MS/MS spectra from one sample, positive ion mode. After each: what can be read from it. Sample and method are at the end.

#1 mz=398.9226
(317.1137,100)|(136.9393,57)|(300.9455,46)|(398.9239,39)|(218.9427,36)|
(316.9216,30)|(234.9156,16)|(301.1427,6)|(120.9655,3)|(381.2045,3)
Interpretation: Likely inorganic or metal-containing ion. tR 29 s.

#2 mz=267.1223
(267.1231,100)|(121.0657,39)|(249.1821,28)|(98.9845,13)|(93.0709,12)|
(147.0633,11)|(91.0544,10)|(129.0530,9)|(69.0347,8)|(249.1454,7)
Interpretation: Best ion formula, uncertain: C14H19O5+. This scan alone may not settle the call. tR 33 s.

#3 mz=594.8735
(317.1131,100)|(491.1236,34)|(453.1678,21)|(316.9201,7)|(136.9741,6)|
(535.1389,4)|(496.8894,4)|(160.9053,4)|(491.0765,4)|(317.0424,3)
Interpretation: Likely inorganic or metal-containing ion. This scan alone may not settle the call. tR 30 s.

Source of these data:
Organism or sample type: Mus musculus
Sample metadata: strain: C57BL/6; treatment: high-fat diet plus streptozotocin; material: sciatic nerve; time: 24 weeks of age
Study: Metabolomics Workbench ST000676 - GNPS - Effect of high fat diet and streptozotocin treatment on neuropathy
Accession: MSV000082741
